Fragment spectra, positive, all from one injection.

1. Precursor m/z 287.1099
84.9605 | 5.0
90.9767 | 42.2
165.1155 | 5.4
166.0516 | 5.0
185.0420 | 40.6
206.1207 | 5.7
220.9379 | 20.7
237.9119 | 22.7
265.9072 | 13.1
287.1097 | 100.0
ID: Best ion formula, uncertain: C11H20NaO7+. This scan alone may not settle the call. RT = 88 s

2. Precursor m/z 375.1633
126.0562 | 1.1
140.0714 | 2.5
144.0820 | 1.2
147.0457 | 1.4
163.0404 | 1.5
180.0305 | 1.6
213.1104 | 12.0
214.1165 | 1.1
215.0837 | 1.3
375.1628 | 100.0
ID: Neutral losses: C6H10O5 to 213.1104. By mass alone: 140.0714 C7H10NO2+. No formula scored well. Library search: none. RT = 88 s

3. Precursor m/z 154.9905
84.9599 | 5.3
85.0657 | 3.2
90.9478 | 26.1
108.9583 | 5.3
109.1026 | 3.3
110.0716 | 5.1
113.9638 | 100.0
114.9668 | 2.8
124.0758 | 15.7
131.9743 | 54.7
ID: Probably not a sample metabolite as such: iron adduct ion, FeC4H7N2O+. Estimated probability 0.92. RT = 88 s

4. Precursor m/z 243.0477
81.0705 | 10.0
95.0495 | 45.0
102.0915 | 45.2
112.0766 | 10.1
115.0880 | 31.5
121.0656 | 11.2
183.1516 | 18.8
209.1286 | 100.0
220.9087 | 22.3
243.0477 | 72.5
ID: Best ion formula, uncertain: C8H12NaO7+. This ion alone may not settle the call. Much of the strong signal is not assigned to this ion. RT = 89 s

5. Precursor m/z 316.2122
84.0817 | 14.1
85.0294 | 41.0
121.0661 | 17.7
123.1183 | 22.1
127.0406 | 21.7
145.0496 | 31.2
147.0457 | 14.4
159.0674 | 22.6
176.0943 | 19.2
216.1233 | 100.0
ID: By mass alone: 85.0294 C4H5O2+, 84.0817 C5H10N+. No formula scored well. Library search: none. RT = 89 s

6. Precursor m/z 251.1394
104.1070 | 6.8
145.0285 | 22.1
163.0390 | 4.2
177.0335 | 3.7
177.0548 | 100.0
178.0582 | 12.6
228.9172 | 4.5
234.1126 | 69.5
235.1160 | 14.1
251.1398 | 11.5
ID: Tentatively COc1cc(C=CC(=O)NCCCN)ccc1O (C13H18N2O3, [M+H]+). Estimated probability 0.53. RT = 89 s.
Peaks: 104.1070 C5H14NO+; 163.0390 C9H7O3+; 177.0548 C10H9O3+; 234.1126 C13H16NO3+; 251.1398 C13H19N2O3+ (precursor)
Possible structures for C13H18N2O3 [M+H]+ (probability): 53% COc1cc(C=CC(=O)NCCCN)ccc1O; 5% COc1ccc(C=CC(=O)NCCCN)cc1O (in silico); 42% none of these

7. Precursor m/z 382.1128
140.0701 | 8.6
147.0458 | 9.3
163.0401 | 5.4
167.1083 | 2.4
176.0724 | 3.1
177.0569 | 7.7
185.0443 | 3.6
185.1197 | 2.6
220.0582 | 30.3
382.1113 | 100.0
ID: Best ion formula, uncertain: C15H21NNaO9+. Estimated probability 0.67. RT = 90 s.
Peaks: 140.0701 C7H10NO2+; 177.0569 C13H7N+•; 185.0443 C8H9O5+; 220.0582 C9H11NNaO4+; 382.1113 C15H21NNaO9+ (precursor)

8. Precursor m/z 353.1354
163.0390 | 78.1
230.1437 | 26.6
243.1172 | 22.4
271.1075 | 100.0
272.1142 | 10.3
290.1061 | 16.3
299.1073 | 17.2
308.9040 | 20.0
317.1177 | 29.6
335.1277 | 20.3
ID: Best ion formula, uncertain: C16H21N2O7+. This spectrum alone may not be enough to confirm it. Estimated probability 0.61. RT = 91 s.
Peaks: 163.0390 C9H7O3+; 271.1075 C15H15N2O3+; 272.1142 C12H18NO6+

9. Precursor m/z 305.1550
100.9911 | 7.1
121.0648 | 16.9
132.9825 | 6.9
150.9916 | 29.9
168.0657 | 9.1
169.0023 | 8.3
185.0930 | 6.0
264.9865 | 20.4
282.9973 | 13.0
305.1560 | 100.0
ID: Best ion formula, uncertain: C12H26NaO7+. This ion alone may not settle the call. RT = 92 s

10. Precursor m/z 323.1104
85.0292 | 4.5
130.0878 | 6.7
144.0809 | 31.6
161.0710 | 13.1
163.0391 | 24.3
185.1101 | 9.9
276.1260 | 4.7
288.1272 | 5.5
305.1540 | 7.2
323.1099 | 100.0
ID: By mass alone: 144.0809 C10H10N+, 85.0292 C4H5O2+. No formula scored well. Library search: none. RT = 92 s

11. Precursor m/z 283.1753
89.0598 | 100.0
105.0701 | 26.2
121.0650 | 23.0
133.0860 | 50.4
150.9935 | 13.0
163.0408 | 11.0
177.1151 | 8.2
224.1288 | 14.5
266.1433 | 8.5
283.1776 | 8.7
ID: Likely Hexaethylene glycol, OCCOCCOCCOCCOCCOCCO (C12H26O7, [M+H]+). Estimated probability 0.79. RT = 93 s.
Peaks: 89.0598 C4H9O2+; 105.0701 C8H9+; 121.0650 C8H9O+; 283.1776 C12H27O7+ (precursor)
Possible structures for C12H26O7 [M+H]+ (probability): 79% Hexaethylene glycol, OCCOCCOCCOCCOCCOCCO; 21% none of these

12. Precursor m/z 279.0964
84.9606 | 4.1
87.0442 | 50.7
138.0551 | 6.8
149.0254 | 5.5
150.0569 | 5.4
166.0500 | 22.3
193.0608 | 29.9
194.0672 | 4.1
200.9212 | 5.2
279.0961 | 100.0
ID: By mass alone: 87.0442 C4H7O2+. Ranked ion formulas (unconfirmed): C13H15N2O5+ (score 0.13, explains 57%). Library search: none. RT = 93 s

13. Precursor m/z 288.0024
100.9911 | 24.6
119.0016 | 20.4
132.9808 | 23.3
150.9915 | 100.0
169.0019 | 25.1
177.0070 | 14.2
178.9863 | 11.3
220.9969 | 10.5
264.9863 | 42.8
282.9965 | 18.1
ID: Probably not a sample metabolite as such: calcium adduct ion, CaC9H9N2O5Na+. Estimated probability 0.73. RT = 93 s

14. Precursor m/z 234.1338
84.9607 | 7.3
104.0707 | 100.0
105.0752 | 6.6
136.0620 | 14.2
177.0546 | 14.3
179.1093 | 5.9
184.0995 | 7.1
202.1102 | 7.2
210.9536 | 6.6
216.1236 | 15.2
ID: Ion C10H20NO5+, likely [M+H]+ of C10H19NO5; structure open. Estimated probability 0.74. RT = 94 s.
Peaks: 104.0707 C4H10NO2+; 216.1236 C10H18NO4+
Possible structures for C10H19NO5 [M+H]+ (probability): 43% Methyl pantothenate, COC(=O)CCNC(=O)C(O)C(C)(C)CO; 11% Hopantenic acid, CC(C)(CO)C(O)C(=O)NCCCC(=O)O; 46% none of these

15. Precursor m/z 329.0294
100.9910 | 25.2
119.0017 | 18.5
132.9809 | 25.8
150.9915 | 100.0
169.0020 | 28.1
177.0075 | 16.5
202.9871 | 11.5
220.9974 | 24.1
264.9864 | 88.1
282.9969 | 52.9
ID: Probably not a sample metabolite as such: calcium adduct ion, CaC10H13N2O8+. Estimated probability 0.66. RT = 94 s

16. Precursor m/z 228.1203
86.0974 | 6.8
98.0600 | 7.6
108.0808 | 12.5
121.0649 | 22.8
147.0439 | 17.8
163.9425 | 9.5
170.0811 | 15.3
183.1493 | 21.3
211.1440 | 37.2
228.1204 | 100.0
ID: By mass alone: 86.0974 C5H12N+. Often a marker: 86.0974 (leucine or isoleucine immonium); isomers are possible. No formula scored well. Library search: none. RT = 95 s

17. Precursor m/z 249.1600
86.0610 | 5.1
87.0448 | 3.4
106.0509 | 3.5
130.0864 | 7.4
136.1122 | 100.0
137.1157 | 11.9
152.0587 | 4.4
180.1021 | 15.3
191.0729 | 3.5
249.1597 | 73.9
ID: Ranked ion formulas (unconfirmed): C14H21N2O2+ (score 0.57, explains 63%). If right, neutral C14H20N2O2, [M+H]+. Under C14H21N2O2+: main product ions: 180.1021 C10H14NO2+, 136.1122 C9H14N+, 130.0864 C6H12NO2+, 86.0610 C4H8NO+. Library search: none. RT = 96 s

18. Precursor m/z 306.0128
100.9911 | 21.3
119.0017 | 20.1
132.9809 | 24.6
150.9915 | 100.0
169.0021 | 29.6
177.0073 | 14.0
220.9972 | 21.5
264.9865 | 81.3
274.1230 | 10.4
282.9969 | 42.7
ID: Probably not a sample metabolite as such: iron adduct ion, FeC6H15N2O7Na+. Estimated probability 0.83. RT = 96 s

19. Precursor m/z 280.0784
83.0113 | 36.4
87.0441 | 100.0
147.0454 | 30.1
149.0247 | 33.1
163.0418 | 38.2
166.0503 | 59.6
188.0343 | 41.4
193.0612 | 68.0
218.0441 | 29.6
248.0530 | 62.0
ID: Neutral losses: CH4O to 248.0530. By mass alone: 87.0441 C4H7O2+. No formula scored well. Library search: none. RT = 96 s

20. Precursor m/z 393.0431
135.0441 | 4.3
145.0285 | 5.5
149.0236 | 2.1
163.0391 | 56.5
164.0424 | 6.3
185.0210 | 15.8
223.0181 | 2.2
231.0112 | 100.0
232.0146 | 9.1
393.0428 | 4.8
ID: Tentatively 2-O-Caffeoylhydroxycitric acid, O=C(O)CC(O)(C(=O)O)C(OC(=O)C=Cc1ccc(O)c(O)c1)C(=O)O (C15H14O11, [M+Na]+). Estimated probability 0.59. RT = 97 s.
Peaks: 135.0441 C8H7O2+; 145.0285 C9H5O2+; 163.0391 C9H7O3+; 185.0210 C9H6NaO3+; 231.0112 C6H8NaO8+; 393.0428 C15H14NaO11+ (precursor)
Possible structures for C15H14O11 [M+Na]+ (probability): 59% 2-O-Caffeoylhydroxycitric acid, O=C(O)CC(O)(C(=O)O)C(OC(=O)C=Cc1ccc(O)c(O)c1)C(=O)O; 41% none of these

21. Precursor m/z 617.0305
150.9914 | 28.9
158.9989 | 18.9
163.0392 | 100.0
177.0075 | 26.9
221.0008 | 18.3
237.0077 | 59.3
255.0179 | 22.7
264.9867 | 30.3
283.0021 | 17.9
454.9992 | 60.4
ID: Ranked ion formulas (unconfirmed): C24H19NaO16P+ (score 0.10, explains 97%). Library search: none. RT = 97 s

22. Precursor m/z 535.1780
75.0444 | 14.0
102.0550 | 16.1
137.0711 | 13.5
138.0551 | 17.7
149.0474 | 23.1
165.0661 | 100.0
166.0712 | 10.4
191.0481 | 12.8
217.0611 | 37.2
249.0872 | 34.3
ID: By mass alone: 102.0550 C4H8NO2+, 75.0444 C3H7O2+. No formula scored well. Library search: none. RT = 98 s

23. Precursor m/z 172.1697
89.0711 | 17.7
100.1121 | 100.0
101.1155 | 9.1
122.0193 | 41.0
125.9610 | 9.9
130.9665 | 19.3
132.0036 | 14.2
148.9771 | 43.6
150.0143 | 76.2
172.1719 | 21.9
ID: Ion C10H22NO+, likely [M+H]+ of C10H21NO; structure open. Much of the strong signal is not assigned to this ion. RT = 99 s

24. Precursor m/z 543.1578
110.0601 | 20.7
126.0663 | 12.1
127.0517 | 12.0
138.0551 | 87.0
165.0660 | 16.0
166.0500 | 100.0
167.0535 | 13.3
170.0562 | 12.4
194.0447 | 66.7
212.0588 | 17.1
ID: No formula scored well. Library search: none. RT = 100 s

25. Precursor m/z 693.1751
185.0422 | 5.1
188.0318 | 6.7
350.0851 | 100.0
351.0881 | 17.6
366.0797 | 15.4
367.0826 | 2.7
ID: No formula scored well. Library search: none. RT = 101 s

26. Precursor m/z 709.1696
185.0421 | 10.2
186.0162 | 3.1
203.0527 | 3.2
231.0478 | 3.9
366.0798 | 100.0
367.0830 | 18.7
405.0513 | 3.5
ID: Best ion formula, uncertain: C28H34N2NaO18+. Estimated probability 0.80. RT = 102 s.
Peaks: 185.0421 C6H10NaO5+

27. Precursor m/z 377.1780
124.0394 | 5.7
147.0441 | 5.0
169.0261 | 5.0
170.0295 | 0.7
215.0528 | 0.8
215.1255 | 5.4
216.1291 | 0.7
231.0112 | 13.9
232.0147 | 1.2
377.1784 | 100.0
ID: Best ion formula, uncertain: C15H30NaO9+. RT = 103 s

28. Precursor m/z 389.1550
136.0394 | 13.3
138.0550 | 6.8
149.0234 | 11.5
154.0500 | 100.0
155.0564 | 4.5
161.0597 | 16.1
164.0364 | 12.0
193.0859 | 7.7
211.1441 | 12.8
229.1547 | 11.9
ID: Ranked ion formulas (unconfirmed): C16H25N2O9+ (score 0.38, explains 90%). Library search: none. RT = 103 s

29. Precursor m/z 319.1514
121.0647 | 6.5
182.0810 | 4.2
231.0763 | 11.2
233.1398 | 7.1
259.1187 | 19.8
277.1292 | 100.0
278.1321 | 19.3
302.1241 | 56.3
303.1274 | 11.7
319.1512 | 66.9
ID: Best ion formula, uncertain: C14H19N6O3+. Estimated probability 0.77. RT = 104 s.
Peaks: 121.0647 C8H9O+; 182.0810 C9H12NO3+; 231.0763 C12H11N2O3+; 233.1398 C12H17N4O+; 259.1187 C13H15N4O2+; 277.1292 C13H17N4O3+; 302.1241 C14H16N5O3+; 319.1512 C14H19N6O3+ (precursor)

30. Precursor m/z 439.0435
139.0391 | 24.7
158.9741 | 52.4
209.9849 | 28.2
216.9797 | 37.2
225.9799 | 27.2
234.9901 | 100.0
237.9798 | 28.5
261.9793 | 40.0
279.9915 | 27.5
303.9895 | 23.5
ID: Reads as inorganic or metal-containing ion. Estimated probability 0.80. RT = 104 s

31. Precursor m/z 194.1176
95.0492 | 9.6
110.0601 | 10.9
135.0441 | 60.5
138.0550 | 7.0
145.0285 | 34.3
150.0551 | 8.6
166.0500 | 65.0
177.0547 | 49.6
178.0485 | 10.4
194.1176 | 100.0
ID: Best ion formula, uncertain: C11H16NO2+. RT = 106 s

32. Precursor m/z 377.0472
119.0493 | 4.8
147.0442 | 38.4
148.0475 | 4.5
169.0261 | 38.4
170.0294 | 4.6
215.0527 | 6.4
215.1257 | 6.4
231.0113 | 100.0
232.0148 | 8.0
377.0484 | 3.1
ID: Tentatively O=C(O)CC(O)(C(=O)O)C(OC(=O)C=Cc1ccc(O)cc1)C(=O)O (C15H14O10, [M+Na]+). Estimated probability 0.61. RT = 106 s.
Peaks: 119.0493 C8H7O+; 147.0442 C9H7O2+; 169.0261 C9H6NaO2+; 231.0113 C6H8NaO8+; 377.0484 C15H14NaO10+ (precursor)
Possible structures for C15H14O10 [M+Na]+ (probability): 61% O=C(O)CC(O)(C(=O)O)C(OC(=O)C=Cc1ccc(O)cc1)C(=O)O; 39% none of these

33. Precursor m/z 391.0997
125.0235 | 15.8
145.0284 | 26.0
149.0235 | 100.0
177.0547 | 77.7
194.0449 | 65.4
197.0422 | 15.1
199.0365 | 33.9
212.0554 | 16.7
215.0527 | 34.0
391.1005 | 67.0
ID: Likely 3-O-Feruloylquinic acid, COc1cc(C=CC(=O)OC2CC(O)(C(=O)O)CC(O)C2O)ccc1O or a close isomer (C17H20O9, [M+Na]+). Estimated probability 0.80. RT = 106 s.
Peaks: 125.0235 C6H5O3+; 145.0284 C9H5O2+; 149.0235 C8H5O3+; 177.0547 C10H9O3+; 197.0422 C7H10NaO5+; 199.0365 C10H8NaO3+; 215.0527 C7H12NaO6+; 391.1005 C17H20NaO9+ (precursor)
Possible structures for C17H20O9 [M+Na]+ (probability): 35% 3-O-Feruloylquinic acid, COc1cc(C=CC(=O)OC2CC(O)(C(=O)O)CC(O)C2O)ccc1O; 26% 4-Feruloylquinic acid, COc1cc(C=CC(=O)OC2C(O)CC(O)(C(=O)O)CC2O)ccc1O; 4% COc1ccc(C=CC(=O)OC2C(O)CC(O)(C(=O)O)CC2O)cc1O; 35% none of these

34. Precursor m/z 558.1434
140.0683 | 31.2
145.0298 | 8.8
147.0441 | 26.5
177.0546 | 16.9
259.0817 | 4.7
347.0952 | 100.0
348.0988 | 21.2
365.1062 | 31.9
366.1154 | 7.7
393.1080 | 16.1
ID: Ion C21H29NNaO15+, likely [M+Na]+ of C21H29NO15; structure open. Estimated probability 0.88. RT = 107 s.
Peaks: 140.0683 C5H11NNaO2+; 147.0441 C9H7O2+; 177.0546 C10H9O3+; 259.0817 C11H15O7+; 347.0952 C12H20NaO10+; 366.1154 C15H21NNaO8+; 393.1080 C18H19NO9+•
Possible structures for C21H29NO15 [M+Na]+ (probability): 7% COc1ccc2c(c1)OC(OC1OC(COC3OC(CO)C(O)C(O)C3O)C(O)C(O)C1O)C(=O)N2O (in silico); 5% COc1ccc2c(c1)OC(OC1OC(CO)C(OC3OC(CO)C(O)C(O)C3O)C(O)C1O)C(=O)N2O (in silico); 88% none of these

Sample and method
Organism: Zea mays with Bacillus subtilis
Instrument: Q-Exactive
Preparation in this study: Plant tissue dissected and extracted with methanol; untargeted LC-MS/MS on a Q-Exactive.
Treatment: Bacillus subtilis inoculation
Material: corn plant tissue
Extract: methanol
Project: Corn-Bacillus Interaction V
